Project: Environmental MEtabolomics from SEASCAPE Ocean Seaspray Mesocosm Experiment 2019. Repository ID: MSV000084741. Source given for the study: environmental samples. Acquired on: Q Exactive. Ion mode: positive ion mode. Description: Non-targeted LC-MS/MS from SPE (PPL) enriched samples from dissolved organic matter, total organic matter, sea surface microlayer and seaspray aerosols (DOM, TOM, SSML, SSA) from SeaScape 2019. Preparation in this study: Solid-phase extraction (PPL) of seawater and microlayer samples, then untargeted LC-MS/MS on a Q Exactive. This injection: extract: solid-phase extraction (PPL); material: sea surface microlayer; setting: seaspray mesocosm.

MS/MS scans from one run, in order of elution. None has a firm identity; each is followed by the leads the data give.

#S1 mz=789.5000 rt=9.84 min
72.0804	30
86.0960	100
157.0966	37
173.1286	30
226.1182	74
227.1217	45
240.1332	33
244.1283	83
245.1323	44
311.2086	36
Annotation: By mass alone: 157.0966 C7H13N2O2+, 86.0960 C5H12N+, 72.0804 C4H10N+. Commonly read as 86.0960 (leucine or isoleucine immonium), though other structures fit.

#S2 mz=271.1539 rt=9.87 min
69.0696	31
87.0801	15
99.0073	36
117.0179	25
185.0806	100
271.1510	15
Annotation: Best ion formula, uncertain: C14H23O5+. Confidence 0.57.
Assigned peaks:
- 69.0696 = C5H9+
- 87.0801 = C5H11O+
- 99.0073 = C4H3O3+
- 117.0179 = C4H5O4+
- 185.0806 = C9H13O4+ loss of C5H10O
- 271.1510 = precursor

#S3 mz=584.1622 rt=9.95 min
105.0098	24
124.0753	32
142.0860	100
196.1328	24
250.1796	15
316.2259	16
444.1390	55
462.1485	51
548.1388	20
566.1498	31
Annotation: By mass alone: 142.0860 C7H12NO2+, 124.0753 C7H10NO+.

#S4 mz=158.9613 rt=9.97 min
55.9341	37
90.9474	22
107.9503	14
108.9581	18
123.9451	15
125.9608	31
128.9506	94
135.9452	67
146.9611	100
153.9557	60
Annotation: Reads as inorganic or metal-containing ion. Confidence 0.80.

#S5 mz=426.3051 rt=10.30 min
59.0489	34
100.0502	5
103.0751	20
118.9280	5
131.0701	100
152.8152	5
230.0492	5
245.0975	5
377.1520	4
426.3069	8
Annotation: Best ion formula, uncertain: C20H44NO8+. Confidence 0.67.
Assigned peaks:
- 59.0489 = C3H7O+
- 103.0751 = C5H11O2+
- 131.0701 = C6H11O3+
- 426.3069 = precursor

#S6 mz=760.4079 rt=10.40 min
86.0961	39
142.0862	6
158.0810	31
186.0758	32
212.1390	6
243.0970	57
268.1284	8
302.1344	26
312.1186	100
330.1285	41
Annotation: Best ion formula, uncertain: C33H58N7O13+. Confidence 0.77.
Assigned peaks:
- 86.0961 = C5H12N+
- 142.0862 = C7H12NO2+
- 158.0810 = C7H12NO3+
- 186.0758 = C8H12NO4+
- 212.1390 = C10H18N3O2+
- 243.0970 = C10H15N2O5+
- 268.1284 = C12H18N3O4+
- 330.1285 = C13H20N3O7+

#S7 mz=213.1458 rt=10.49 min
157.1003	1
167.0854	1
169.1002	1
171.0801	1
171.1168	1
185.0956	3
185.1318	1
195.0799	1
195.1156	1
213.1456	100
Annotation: Not annotated.

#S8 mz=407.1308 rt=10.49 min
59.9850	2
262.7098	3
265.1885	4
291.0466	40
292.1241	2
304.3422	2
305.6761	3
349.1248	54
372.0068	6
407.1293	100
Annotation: Best ion formula, uncertain: C18H24NaO9+. A better scan would help confirm this. Confidence 0.72.
Assigned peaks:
- 291.0466 = C12H12NaO7+
- 349.1248 = C16H22NaO7+ loss of C2H2O2
- 407.1293 = precursor

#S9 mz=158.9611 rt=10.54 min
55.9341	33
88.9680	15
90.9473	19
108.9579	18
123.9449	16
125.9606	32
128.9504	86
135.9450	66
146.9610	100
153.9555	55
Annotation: Reads as inorganic or metal-containing ion. Confidence 0.80.

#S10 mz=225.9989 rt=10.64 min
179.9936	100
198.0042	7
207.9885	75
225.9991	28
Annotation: [M+H]+ of C9H7NO2S2, probably 2-(1,3-benzothiazol-2-ylsulfanyl)acetic acid, O=C(O)CSc1nc2ccccc2s1. Likely class: Benzothiazoles. Confidence 0.79.
Ranked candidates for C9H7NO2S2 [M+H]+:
- 2-(1,3-benzothiazol-2-ylsulfanyl)acetic acid, O=C(O)CSc1nc2ccccc2s1 (0.79)
- none of these (0.21)
Assigned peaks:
- 179.9936 = C8H6NS2+ loss of CH2O2
- 198.0042 = C8H8NOS2+ loss of CO
- 207.9885 = C9H6NOS2+ loss of H2O
- 225.9991 = precursor

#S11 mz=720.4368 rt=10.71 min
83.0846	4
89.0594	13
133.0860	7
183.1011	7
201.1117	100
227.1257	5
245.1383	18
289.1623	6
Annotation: Ion C32H66NO16+, likely [M+NH4]+ of C32H62O16; structure open. Confidence 0.89.
Ranked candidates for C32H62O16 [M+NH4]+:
- O=C(CCCCCCC(=O)OCCOCCOCCOCCOCCOCCO)OCCOCCOCCOCCOCCOCCO (in silico) (0.08)
- O=C(O)CCCCCCC(=O)OCCOCCOCCOCCOCCOCCOCCOCCOCCOCCOCCOCCO (in silico) (0.08)
- none of these (0.84)
Assigned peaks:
- 83.0846 = C6H11+
- 89.0594 = C4H9O2+
- 133.0860 = C6H13O3+
- 183.1011 = C10H15O3+
- 201.1117 = C10H17O4+
- 245.1383 = C12H21O5+

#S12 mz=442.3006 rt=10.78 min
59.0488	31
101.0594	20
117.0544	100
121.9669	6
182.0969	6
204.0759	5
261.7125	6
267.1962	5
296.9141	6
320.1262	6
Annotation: Ion C20H44NO9+, likely [M+NH4]+ of C20H40O9; structure open. A better scan would help confirm this. Confidence 0.90.
Assigned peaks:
- 59.0488 = C3H7O+
- 101.0594 = C5H9O2+
- 117.0544 = C5H9O3+
- 182.0969 = C13H12N+

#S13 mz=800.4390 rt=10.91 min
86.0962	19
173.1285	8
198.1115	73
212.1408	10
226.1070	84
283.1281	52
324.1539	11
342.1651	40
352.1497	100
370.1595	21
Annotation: By mass alone: 173.1285 C8H17N2O2+, 86.0962 C5H12N+. Commonly read as 86.0962 (leucine or isoleucine immonium), though other structures fit.

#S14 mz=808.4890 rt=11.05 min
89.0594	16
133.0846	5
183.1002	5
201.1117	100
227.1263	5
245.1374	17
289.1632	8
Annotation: Ion C36H74NO18+, likely [M+NH4]+ of C36H70O18; structure open. Confidence 0.84.
Ranked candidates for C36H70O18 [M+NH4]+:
- O=C(O)CCCCCCC(=O)OCCOCCOCCOCCOCCOCCOCCOCCOCCOCCOCCOCCOCCOCCO (in silico) (0.15)
- O=C(CCCCCCC(=O)OCCOCCOCCOCCOCCOCCOCCO)OCCOCCOCCOCCOCCOCCOCCO (in silico) (0.05)
- none of these (0.80)
Assigned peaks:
- 89.0594 = C4H9O2+
- 133.0846 = C6H13O3+
- 183.1002 = C10H15O3+
- 201.1117 = C10H17O4+
- 227.1263 = C12H19O4+
- 245.1374 = C12H21O5+
- 289.1632 = C14H25O6+

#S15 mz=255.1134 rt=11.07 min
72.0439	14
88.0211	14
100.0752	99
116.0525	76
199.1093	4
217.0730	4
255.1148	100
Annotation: By mass alone: 100.0752 C5H10NO+, 72.0439 C3H6NO+.

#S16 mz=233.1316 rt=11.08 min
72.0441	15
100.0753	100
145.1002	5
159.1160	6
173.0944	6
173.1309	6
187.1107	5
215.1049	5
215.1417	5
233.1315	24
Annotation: By mass alone: 100.0753 C5H10NO+, 72.0441 C3H6NO+. Tentative formulas, best first: C10H21N2O2S+ (score 0.21, explains 35%).

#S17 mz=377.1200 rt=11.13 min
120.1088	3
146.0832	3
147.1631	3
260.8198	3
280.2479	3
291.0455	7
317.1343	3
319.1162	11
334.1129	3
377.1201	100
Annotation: Best ion formula, uncertain: C17H22NaO8+. A better scan would help confirm this.

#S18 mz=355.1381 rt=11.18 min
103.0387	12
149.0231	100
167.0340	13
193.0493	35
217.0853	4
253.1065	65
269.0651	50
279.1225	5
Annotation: Ion C17H23O8+, likely [M+H]+ of C17H22O8; structure open. Likely class: Benzene and substituted derivatives. Confidence 0.89.
Assigned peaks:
- 103.0387 = C4H7O3+
- 149.0231 = C8H5O3+
- 167.0340 = C8H7O4+
- 193.0493 = C10H9O4+
- 217.0853 = C13H13O3+
- 253.1065 = C13H17O5+
- 269.0651 = C12H13O7+ loss of C5H10O
- 279.1225 = C15H19O5+ loss of C2H4O3

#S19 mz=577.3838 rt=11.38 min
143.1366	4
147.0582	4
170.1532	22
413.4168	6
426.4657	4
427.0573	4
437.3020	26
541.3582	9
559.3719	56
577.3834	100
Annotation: Best ion formula, uncertain: C32H53N2O7+. Another ion of the same compound would help confirm this. Confidence 0.60.
Assigned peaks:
- 170.1532 = C10H20NO+
- 559.3719 = C32H51N2O6+ loss of H2O
- 577.3834 = precursor

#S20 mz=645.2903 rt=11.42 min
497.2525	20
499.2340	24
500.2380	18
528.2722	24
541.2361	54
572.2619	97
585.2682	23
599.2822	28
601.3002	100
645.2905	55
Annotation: Ion C35H41N4O8+, likely [M+H]+ of C35H40N4O8; structure open. Likely class: Tetrapyrroles and derivatives. Confidence 0.89.
Assigned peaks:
- 500.2380 = C26H34N3O7+
- 528.2722 = C33H38NO5+
- 572.2619 = C34H38NO7+ loss of CH3N3O
- 585.2682 = C33H37N4O6+ loss of C2H4O2
- 601.3002 = C34H41N4O6+ loss of CO2
- 645.2905 = precursor

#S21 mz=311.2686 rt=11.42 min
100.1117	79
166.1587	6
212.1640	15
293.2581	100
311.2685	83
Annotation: Tentatively 1,8-diazacycloicosane-9,20-dione, O=C1CCCCCCCCCCC(=O)NCCCCCCN1 (C18H34N2O2, [M+H]+). Confidence 0.52.
Ranked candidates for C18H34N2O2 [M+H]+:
- 1,8-diazacycloicosane-9,20-dione, O=C1CCCCCCCCCCC(=O)NCCCCCCN1 (0.52)
- none of these (0.48)
Assigned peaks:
- 100.1117 = C6H14N+
- 166.1587 = C11H20N+
- 212.1640 = C12H22NO2+ loss of C6H13N
- 293.2581 = C18H33N2O+ loss of H2O
- 311.2685 = precursor

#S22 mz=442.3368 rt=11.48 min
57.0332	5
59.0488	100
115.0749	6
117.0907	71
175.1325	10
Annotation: [M+NH4]+ of C21H44O8, probably PPG (7), CC(O)COC(C)COC(C)COC(C)COC(C)COC(C)COC(C)CO. Likely class: Organooxygen compounds. Confidence 0.86.
Ranked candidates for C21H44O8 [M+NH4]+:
- PPG (7), CC(O)COC(C)COC(C)COC(C)COC(C)COC(C)COC(C)CO (0.86)
- CC(O)COCC(C)OCC(C)OCC(C)OCC(C)OCC(C)OCC(C)O (0.03)
- none of these (0.11)
Assigned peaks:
- 57.0332 = C3H5O+
- 59.0488 = C3H7O+
- 115.0749 = C6H11O2+
- 117.0907 = C6H13O2+
- 175.1325 = C9H19O3+

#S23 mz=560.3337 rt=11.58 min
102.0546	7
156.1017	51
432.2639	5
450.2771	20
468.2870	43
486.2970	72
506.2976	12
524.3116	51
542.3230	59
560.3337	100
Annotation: Neutral losses: H2O to 542.3230, 2 H2O to 524.3116. Tentative formulas, best first: C28H51NO8P+ (score 0.87, explains 91%); C33H47NNaO5+ (score 0.10, explains 93%). Top candidate: [M+H]+ of C28H50NO8P. Assuming C28H51NO8P+: peaks explained: 542.3230 C28H49NO7P+, 524.3116 C28H47NO6P+, 486.2970 C25H45NO6P+, 468.2870 C25H43NO5P+, 450.2771 C25H41NO4P+, 432.2639 C25H39NO3P+, 156.1017 C8H14NO2+, 102.0546 C4H8NO2+.

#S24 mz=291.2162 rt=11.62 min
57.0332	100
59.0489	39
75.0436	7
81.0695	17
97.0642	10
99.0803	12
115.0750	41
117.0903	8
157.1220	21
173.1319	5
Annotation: Tentatively C=CCOCC(C)OCC(C)OCC(C)OCC(C)O or a related isomer (C15H30O5, [M+H]+). Confidence 0.51.
Ranked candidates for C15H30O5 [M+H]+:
- C=CCOCC(C)OCC(C)OCC(C)OCC(C)O (0.40)
- 2-[2-[2-(2-prop-2-enoxypropoxy)propoxy]propoxy]propan-1-ol, C=CCOC(C)COC(C)COC(C)COC(C)CO (0.18)
- none of these (0.42)
Assigned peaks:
- 57.0332 = C3H5O+
- 59.0489 = C3H7O+
- 75.0436 = C3H7O2+
- 81.0695 = C6H9+
- 97.0642 = C6H9O+
- 99.0803 = C6H11O+
- 115.0750 = C6H11O2+
- 117.0903 = C6H13O2+
- 157.1220 = C9H17O2+
- 173.1319 = C13H17+

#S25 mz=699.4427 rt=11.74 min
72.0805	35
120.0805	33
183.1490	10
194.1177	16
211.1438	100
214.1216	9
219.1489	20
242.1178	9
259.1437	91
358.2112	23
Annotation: By mass alone: 120.0805 C8H10N+, 72.0805 C4H10N+. Commonly read as 120.0805 (phenylalanine immonium), though other structures fit.

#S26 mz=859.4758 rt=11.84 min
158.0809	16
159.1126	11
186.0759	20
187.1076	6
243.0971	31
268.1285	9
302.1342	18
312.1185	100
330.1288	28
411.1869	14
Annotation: By mass alone: 159.1126 C7H15N2O2+, 158.0809 C7H12NO3+.

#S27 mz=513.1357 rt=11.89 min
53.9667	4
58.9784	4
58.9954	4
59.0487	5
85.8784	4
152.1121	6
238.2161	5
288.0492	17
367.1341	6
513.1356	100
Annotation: Best ion formula, uncertain: C24H26NaO11+. A better scan would help confirm this.

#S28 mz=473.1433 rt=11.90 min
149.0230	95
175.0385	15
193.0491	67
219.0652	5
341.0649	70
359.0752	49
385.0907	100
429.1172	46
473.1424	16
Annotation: Tentatively O=C1OCCOCCOC(=O)c2cccc(c2)C(=O)OCCOCCOC(=O)c2cccc1c2 or a related isomer (C24H24O10, [M+H]+). Likely class: Carboxylic acids and derivatives. Confidence 0.52.
Ranked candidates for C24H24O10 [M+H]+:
- O=C1OCCOCCOC(=O)c2ccc(cc2)C(=O)OCCOCCOC(=O)c2ccc1cc2 (0.30)
- O=C1OCCOCCOC(=O)c2cccc(c2)C(=O)OCCOCCOC(=O)c2cccc1c2 (0.10)
- O=C1OCCOCCOC(=O)c2ccccc2C(=O)OCCOCCOC(=O)c2ccccc21 (0.05)
- none of these (0.55)
Assigned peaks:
- 149.0230 = C8H5O3+
- 175.0385 = C10H7O3+
- 193.0491 = C10H9O4+
- 219.0652 = C12H11O4+
- 341.0649 = C18H13O7+
- 359.0752 = C18H15O8+
- 385.0907 = C20H17O8+ loss of C4H8O2
- 429.1172 = C22H21O9+ loss of C2H4O
- 473.1424 = precursor

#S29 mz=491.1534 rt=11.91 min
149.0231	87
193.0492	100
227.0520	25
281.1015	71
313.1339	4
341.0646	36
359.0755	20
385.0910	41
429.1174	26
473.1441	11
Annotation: Tentatively O=C(OCCO)c1ccc(C(=O)OCCOC(=O)c2ccc(C(=O)OCCOCCO)cc2)cc1 or a related isomer (C24H26O11, [M+H]+). Likely class: Carboxylic acids and derivatives. Confidence 0.52.
Ranked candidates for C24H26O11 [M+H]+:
- O=C(OCCO)c1ccc(C(=O)OCCOC(=O)c2ccc(C(=O)OCCOCCO)cc2)cc1 (0.24)
- none of these (0.76)
Assigned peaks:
- 149.0231 = C8H5O3+
- 193.0492 = C10H9O4+
- 281.1015 = C14H17O6+
- 341.0646 = C18H13O7+
- 359.0755 = C18H15O8+
- 385.0910 = C20H17O8+
- 429.1174 = C22H21O9+ loss of C2H6O2
- 473.1441 = C24H25O10+ loss of H2O

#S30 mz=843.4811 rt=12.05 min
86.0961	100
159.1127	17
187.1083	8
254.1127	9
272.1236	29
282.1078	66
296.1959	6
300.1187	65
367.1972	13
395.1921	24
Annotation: By mass alone: 159.1127 C7H15N2O2+, 86.0961 C5H12N+. Commonly read as 86.0961 (leucine or isoleucine immonium), though other structures fit.
